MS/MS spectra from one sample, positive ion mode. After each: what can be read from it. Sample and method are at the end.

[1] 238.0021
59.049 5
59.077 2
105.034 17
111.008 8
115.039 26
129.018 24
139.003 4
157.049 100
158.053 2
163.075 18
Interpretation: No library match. No confident formula. Small ions: 115.039 C5H7O3+, 111.008 C5H3O3+. RT = 174 s

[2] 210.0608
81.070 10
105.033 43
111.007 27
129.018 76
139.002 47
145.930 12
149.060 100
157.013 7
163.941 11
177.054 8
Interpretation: Best ion formula, uncertain: C6H12NO7+. The call may need more than this one scan. Some main peaks are unassigned, so the spectrum may be mixed. RT = 208 s

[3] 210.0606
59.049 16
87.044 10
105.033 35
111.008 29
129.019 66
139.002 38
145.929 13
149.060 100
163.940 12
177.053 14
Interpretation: Best ion formula, uncertain: C6H12NO7+. The call may need more than this one scan. Some main peaks are unassigned, so the spectrum may be mixed. RT = 231 s

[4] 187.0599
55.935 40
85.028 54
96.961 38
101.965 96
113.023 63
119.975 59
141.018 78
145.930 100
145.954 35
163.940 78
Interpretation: Fragment formulas: 141.018 C6H5O4+, 113.023 C5H5O3+, 85.028 C4H5O2+. Likely formula C8H10O5 ([M+H]+, ion C8H11O5+). Some main peaks are unassigned, so the spectrum may be mixed. RT = 275 s

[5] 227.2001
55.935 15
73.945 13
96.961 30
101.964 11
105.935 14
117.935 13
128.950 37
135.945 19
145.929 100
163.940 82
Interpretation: Best ion formula, uncertain: C14H27O2+. The call may need more than this one scan. Some main peaks are unassigned, so the spectrum may be mixed. RT = 359 s

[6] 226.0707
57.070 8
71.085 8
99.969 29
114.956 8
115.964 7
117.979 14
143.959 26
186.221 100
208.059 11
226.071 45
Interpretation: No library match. No confident formula. Precursor loses H2O to 208.059. Small ions: 57.070 C4H9+. RT = 583 s

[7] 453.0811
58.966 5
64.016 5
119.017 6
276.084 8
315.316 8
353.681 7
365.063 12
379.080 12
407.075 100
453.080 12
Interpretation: Best ion formula, uncertain: C23H17O10+. (p = 0.51). RT = 598 s

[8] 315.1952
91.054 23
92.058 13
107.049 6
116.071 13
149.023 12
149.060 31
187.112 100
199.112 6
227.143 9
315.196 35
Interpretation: [M+H]+ of C20H26O3; a weak lead is CC(C)c1ccc2c(c1)C(=O)CC1C(C)(C(=O)O)CCCC21C or something close to it. Class: Prenol lipids. (p = 0.58). RT = 658 s.
Possible structures for C20H26O3 [M+H]+ (probability): CC(C)c1ccc2c(c1)C(=O)CC1C(C)(C(=O)O)CCCC21C, p=0.36; CC(C)c1ccc2c(c1)C(=O)CC1C(C)(OC=O)CCCC21C, p=0.12; C=CCOc1ccc2c(c1)C1(C)CCCC(C)(C(=O)O)C1CC2, p=0.06; something else, p=0.46

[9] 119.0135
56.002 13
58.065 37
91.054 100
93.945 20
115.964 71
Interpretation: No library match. No confident formula. RT = 853 s

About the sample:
Listed for the study as a whole: Aspergillaceae sp., Meruliaceae sp.
Instrument: Q Exactive Plus
Study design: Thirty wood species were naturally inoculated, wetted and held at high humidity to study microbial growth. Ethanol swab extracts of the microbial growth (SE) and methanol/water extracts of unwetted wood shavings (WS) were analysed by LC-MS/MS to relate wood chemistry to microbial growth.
Run details: material: surface swab of wetted wood coupon (microbial growth); extract: ethanol swab extract; method: reverse phase LC-MS/MS, Q Exactive Plus
Study: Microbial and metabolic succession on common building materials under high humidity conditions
